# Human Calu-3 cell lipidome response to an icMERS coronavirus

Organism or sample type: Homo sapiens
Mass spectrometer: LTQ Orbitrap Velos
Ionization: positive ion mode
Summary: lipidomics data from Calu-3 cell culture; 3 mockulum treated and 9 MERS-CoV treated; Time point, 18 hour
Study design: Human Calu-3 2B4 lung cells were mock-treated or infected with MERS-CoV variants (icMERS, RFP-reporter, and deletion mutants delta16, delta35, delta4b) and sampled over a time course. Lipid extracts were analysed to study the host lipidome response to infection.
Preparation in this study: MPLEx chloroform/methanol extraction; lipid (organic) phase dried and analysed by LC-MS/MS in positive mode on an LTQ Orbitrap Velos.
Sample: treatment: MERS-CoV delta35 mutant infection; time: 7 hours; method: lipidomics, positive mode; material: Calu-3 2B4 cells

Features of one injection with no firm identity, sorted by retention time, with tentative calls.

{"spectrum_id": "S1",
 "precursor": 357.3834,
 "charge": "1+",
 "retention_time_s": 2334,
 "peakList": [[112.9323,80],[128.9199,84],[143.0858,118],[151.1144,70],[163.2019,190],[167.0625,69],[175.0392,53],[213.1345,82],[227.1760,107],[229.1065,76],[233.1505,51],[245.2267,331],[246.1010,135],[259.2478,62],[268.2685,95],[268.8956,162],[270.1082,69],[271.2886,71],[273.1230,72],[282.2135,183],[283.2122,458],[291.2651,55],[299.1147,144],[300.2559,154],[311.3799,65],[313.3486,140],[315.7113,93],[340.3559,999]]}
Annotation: Tentative composition C22H49N2O+. Some main peaks are unassigned, so the spectrum may be mixed.

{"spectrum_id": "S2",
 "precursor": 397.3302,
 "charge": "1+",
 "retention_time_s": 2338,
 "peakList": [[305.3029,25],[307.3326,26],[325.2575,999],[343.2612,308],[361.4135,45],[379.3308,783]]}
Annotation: Composition C24H45O4+; not identified further. A better scan would help confirm this. Some main peaks are unassigned, so the spectrum may be mixed.

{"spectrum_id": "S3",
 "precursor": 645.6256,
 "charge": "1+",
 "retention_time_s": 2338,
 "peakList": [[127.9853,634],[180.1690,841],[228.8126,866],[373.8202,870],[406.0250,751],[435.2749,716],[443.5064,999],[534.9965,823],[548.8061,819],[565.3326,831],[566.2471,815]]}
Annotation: Tentative composition C40H82N2NaO2+. Another ion of the same compound would help confirm this.

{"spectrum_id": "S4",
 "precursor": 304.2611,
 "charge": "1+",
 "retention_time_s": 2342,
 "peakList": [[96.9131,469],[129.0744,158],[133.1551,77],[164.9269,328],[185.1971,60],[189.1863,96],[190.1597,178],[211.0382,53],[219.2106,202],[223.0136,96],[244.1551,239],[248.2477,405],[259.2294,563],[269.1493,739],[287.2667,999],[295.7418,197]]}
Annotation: Tentative composition C18H35NNaO+. Another ion of the same compound would help confirm this. Some main peaks are unassigned, so the spectrum may be mixed.

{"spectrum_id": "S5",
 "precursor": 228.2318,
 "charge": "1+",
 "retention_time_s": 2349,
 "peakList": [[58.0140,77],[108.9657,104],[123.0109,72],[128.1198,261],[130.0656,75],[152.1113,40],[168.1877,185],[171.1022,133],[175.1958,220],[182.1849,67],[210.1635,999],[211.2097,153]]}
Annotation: Tentative composition C14H30NO+. Some main peaks are unassigned, so the spectrum may be mixed.

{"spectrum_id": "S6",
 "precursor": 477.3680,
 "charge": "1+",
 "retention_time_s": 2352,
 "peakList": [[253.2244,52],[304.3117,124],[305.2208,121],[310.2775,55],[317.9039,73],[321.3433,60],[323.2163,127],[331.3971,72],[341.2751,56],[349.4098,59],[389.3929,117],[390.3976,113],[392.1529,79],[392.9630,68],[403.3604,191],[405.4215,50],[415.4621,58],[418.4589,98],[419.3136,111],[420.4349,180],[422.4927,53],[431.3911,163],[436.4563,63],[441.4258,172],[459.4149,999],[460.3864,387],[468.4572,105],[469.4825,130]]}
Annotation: Composition C28H49N2O4+; not identified further. A better scan would help confirm this. Some main peaks are unassigned, so the spectrum may be mixed.

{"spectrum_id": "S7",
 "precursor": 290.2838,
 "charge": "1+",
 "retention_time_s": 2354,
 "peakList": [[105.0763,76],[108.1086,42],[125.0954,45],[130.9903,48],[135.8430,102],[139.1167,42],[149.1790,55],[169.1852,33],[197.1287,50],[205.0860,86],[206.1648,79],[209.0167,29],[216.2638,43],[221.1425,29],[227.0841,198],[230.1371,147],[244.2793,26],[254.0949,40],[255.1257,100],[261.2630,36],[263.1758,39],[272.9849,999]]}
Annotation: Tentative composition C20H36N+. A better scan would help confirm this. Some main peaks are unassigned, so the spectrum may be mixed.

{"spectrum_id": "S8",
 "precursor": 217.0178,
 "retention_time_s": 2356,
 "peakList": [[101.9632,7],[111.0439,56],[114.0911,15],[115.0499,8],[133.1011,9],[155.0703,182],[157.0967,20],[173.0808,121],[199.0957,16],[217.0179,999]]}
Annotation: By mass alone: 111.0439 C6H7O2+. No confident formula. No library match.

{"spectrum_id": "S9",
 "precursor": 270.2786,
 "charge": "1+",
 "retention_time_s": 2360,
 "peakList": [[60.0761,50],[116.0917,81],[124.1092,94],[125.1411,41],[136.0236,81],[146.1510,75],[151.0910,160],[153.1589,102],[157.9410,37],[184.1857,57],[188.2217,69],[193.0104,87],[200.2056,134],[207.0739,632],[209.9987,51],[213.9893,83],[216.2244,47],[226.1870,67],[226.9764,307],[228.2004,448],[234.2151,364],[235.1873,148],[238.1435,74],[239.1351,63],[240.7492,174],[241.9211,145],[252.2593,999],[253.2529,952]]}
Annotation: Tentative composition C17H36NO+. Some main peaks are unassigned, so the spectrum may be mixed.

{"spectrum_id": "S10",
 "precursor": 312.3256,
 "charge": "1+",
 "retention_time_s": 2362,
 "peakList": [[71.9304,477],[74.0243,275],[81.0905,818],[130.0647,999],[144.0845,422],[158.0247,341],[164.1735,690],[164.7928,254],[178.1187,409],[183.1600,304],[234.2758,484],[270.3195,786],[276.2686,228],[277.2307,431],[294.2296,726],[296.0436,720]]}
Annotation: Tentative composition C20H42NO+.

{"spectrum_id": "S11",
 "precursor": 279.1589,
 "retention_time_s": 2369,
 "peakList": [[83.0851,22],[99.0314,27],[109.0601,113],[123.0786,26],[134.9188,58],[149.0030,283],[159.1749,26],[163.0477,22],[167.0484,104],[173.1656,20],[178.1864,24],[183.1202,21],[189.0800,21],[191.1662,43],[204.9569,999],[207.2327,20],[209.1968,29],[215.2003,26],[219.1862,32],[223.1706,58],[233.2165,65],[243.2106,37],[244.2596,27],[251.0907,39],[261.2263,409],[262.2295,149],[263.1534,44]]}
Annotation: Composition C16H23O4+; not identified further. A better scan would help confirm this. Some main peaks are unassigned, so the spectrum may be mixed.

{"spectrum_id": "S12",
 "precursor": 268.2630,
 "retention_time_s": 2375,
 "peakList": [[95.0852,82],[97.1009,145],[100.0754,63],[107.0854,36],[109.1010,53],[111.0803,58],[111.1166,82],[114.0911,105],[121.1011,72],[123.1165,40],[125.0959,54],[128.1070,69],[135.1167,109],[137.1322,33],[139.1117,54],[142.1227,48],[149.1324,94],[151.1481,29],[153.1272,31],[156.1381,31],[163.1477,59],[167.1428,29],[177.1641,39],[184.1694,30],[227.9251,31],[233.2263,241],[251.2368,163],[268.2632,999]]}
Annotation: Likely the lipid FA 17:1 amide (C17H33NO, [M+H]+).
Peak assignments: m/z 268.2632 C17H34NO+ (precursor) | m/z 251.2368 C17H31O+ (loss of NH3) | m/z 233.2263 C17H29+ (loss of H2O + NH3) | m/z 184.1694 C11H22NO+ (loss of C6H12) | m/z 167.1428 C11H19O+ (loss of C6H15N) | m/z 156.1381 C9H18NO+ (loss of C8H16) | m/z 153.1272 C10H17O+ (loss of C7H17N) | m/z 151.1481 C11H19+ (loss of C6H15NO) | m/z 142.1227 C8H16NO+ (loss of C9H18) | m/z 139.1117 C9H15O+ (loss of C8H19N) | m/z 137.1322 C10H17+ (loss of C7H17NO) | m/z 135.1167 C10H15+ (loss of C7H19NO) | m/z 128.1070 C7H14NO+ (loss of C10H20) | m/z 125.0959 C8H13O+ (loss of C9H21N) | m/z 123.1165 C9H15+ (loss of C8H19NO) | m/z 121.1011 C9H13+ (loss of C8H21NO) | m/z 114.0911 C6H12NO+ (loss of C11H22) | m/z 111.1166 C8H15+ (loss of C9H19NO) | m/z 111.0803 C7H11O+ (loss of C10H23N) | m/z 109.1010 C8H13+ (loss of C9H21NO) | m/z 107.0854 C8H11+ (loss of C9H23NO) | m/z 100.0754 C5H10NO+ (loss of C12H24) | m/z 97.1009 C7H13+ (loss of C10H21NO) | m/z 95.0852 C7H11+ (loss of C10H23NO)

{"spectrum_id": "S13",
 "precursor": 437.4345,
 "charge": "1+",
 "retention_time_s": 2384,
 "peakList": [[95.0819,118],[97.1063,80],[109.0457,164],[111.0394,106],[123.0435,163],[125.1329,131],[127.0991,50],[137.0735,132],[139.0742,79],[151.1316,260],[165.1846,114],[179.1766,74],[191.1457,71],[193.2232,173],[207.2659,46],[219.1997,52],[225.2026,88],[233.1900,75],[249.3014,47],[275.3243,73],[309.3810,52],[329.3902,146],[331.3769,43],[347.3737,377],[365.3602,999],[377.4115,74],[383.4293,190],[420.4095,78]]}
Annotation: Composition C29H57O2+; not identified further. A better scan would help confirm this. Some main peaks are unassigned, so the spectrum may be mixed.

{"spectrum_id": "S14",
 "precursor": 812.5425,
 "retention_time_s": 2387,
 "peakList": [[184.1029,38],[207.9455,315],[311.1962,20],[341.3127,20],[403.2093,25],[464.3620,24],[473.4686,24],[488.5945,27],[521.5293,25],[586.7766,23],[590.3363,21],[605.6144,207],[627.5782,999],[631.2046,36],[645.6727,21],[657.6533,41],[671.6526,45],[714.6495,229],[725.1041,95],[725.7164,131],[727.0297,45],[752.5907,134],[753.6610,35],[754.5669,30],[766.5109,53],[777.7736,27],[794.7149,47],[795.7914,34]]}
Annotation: Tentative composition C44H79NO10P+. A better scan would help confirm this.

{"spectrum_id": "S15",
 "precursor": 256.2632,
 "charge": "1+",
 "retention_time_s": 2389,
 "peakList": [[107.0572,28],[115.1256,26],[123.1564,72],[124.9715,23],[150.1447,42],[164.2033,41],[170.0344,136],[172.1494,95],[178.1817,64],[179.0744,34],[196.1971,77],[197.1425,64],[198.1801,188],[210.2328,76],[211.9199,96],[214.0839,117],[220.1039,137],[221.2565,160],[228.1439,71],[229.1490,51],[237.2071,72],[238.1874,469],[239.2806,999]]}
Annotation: Tentative composition C16H34NO+. Some main peaks are unassigned, so the spectrum may be mixed.

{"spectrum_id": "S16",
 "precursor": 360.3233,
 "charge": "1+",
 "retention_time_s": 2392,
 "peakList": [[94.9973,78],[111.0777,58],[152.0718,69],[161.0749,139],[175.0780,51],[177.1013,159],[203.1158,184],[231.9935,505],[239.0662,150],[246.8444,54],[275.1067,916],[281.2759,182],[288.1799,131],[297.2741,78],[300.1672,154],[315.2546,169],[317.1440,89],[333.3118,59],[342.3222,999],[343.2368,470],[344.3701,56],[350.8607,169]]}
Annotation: Composition C22H43NNaO+; not identified further. Another ion of the same compound would help confirm this. Some main peaks are unassigned, so the spectrum may be mixed.

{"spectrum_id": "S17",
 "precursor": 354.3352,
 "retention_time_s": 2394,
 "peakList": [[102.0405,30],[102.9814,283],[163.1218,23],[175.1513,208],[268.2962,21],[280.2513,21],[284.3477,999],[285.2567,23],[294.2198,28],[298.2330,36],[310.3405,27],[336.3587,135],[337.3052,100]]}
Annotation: Tentative composition C22H44NO2+. A better scan would help confirm this. Some main peaks are unassigned, so the spectrum may be mixed.

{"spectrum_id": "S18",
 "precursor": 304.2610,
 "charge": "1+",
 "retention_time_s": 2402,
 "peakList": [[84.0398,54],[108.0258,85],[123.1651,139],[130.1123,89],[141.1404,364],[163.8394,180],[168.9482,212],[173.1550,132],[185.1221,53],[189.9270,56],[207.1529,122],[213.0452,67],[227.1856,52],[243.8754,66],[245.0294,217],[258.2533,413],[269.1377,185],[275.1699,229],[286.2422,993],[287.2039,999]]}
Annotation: Tentative composition C18H35NNaO+. Another ion of the same compound would help confirm this. Some main peaks are unassigned, so the spectrum may be mixed.

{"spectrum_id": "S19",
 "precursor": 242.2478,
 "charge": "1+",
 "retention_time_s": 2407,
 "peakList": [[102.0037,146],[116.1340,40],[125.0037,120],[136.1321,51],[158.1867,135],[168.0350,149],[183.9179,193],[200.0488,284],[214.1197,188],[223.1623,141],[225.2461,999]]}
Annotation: Tentative composition C15H32NO+. A better scan would help confirm this. Some main peaks are unassigned, so the spectrum may be mixed.
